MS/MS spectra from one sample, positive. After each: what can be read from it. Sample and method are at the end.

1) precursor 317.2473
- over 15%: 317.2477 [C21H33O2+ precursor]; 285.2216 [C20H29O+]
- up to 15%: 81.0704 [C6H9+]; 147.1170 [C11H15+]; 267.2105 [C20H27+]; 95.0859 [C7H11+]; 135.1170 [C10H15+]; 121.1013 [C9H13+]; 109.1014 [C8H13+]; 133.1013 [C10H13+]
Probably FA 20:5 methyl ester, C21H32O2, as [M+H]+. RT 24.1 min.

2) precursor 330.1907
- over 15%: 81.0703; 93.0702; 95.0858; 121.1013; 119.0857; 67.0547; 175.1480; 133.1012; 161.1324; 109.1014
Candidate ion formulas, none certain: C16H28NO6+ (95% of fragment height). Under C16H28NO6+: peaks explained: 175.1480 C13H19+, 161.1324 C12H17+, 133.1012 C10H13+, 121.1013 C9H13+, 119.0857 C9H11+, 109.1014 C8H13+, 95.0858 C7H11+, 93.0702 C7H9+, 81.0703 C6H9+, 67.0547 C5H7+. RT 23.5 min.

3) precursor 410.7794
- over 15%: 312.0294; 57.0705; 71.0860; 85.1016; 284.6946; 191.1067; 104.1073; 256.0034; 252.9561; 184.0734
By mass alone: 104.1073 C5H14NO+, 85.1016 C6H13+, 71.0860 C5H11+, 57.0705 C4H9+. Possible markers: 104.1073 (choline). RT 24.3 min.

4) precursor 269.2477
- over 15%: 219.2109 [C16H27+]; 83.0860 [C6H11+]; 237.2213 [C16H29O+]; 228.9788; 135.1169 [C10H15+]; 97.1015 [C7H13+]; 69.0705 [C5H9+]; 81.0703 [C6H9+]; 57.0705 [C4H9+]; 149.1326
The ion is C17H33O2+. Class: Fatty Acyls. RT 24.4 min.

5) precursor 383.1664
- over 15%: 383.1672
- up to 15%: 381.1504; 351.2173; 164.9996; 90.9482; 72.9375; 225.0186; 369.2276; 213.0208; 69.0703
By mass alone: 69.0703 C5H9+. RT 23.5 min.

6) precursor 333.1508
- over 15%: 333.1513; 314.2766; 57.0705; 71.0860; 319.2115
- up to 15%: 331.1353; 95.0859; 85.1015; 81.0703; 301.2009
By mass alone: 95.0859 C7H11+, 85.1015 C6H13+, 81.0703 C6H9+, 71.0860 C5H11+, 57.0705 C4H9+. RT 23.2 min.

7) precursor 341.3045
- over 15%: 341.3051 [C21H41O3+ precursor]; 57.0705 [C4H9+]; 71.0861 [C5H11+]; 85.1016 [C6H13+]
- up to 15%: 95.0859 [C7H11+]; 97.1015 [C7H13+]; 109.1015 [C8H13+]; 81.0704 [C6H9+]; 83.0859 [C6H11+]; 57.0342 [C3H5O+]
Probably MG 18:0, C21H42O4, as [M+H-H2O]+. RT 24.5 min.

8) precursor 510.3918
- over 15%: 104.1072 [C5H14NO+]; 510.3922 [C26H57NO6P+ precursor]
- up to 15%: 184.0730 [C5H15NO4P+]; 248.1648 [C15H22NO2+]; 86.0968 [C5H12N+]; 132.0806 [C9H10N+]
Likely formula C26H56NO6P ([M+H]+, ion C26H57NO6P+). Class: Glycerophospholipids. RT 24.5 min.

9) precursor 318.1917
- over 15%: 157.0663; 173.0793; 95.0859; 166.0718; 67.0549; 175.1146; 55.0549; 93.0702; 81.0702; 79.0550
By mass alone: 95.0859 C7H11+, 93.0702 C7H9+, 81.0702 C6H9+, 67.0549 C5H7+, 55.0549 C4H7+. RT 23.5 min.

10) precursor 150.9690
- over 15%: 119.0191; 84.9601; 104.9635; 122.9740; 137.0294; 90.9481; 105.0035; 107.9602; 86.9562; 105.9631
Losses from the precursor: CO to 122.9740, CH2O2 to 104.9635, C2H4O2 to 90.9481. RT 24.4 min.

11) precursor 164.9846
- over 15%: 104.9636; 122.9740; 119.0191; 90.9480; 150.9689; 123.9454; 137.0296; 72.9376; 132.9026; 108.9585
Reads as inorganic or metal-containing ion. RT 23.3 min.

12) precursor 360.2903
- over 15%: 57.0705 [C4H9+]; 71.0861 [C5H11+]; 341.3051; 95.0859 [C7H11+]; 85.1016 [C6H13+]; 81.0703 [C6H9+]; 109.1015 [C8H13+]; 97.1015 [C7H13+]; 342.3086; 83.0860 [C6H11+]
Best ion formula, uncertain: C23H38NO2+. RT 24.5 min.

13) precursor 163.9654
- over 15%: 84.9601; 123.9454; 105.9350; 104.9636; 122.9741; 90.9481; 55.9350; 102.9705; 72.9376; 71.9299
Reads as inorganic or metal-containing ion. RT 23.8 min.

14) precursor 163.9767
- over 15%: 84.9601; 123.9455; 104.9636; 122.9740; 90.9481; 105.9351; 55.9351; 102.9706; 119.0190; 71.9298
Reads as inorganic or metal-containing ion. RT 24.4 min.

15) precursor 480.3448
- over 15%: 308.3312 [C21H42N+]; 480.3452 [C24H51NO6P+ precursor]; 326.3419 [C21H44NO+]; 462.3347 [C24H49NO5P+]
- up to 15%: 309.3344; 406.3087 [C21H45NO4P+]; 57.0705 [C4H9+]; 155.0108 [C3H8O5P+]; 83.0857 [C6H11+]; 85.1014 [C6H13+]
Probably LPE O-19:1, C24H50NO6P, as [M+H]+. RT 24.8 min.

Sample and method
Species: Pavona decussata
Mass spectrometer: ThermoTM Q-ExactiveTM mass spectrometer
Preparation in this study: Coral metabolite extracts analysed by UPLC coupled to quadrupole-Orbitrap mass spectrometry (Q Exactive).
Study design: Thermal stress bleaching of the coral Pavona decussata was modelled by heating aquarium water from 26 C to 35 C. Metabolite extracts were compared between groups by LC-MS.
Material: coral
Study: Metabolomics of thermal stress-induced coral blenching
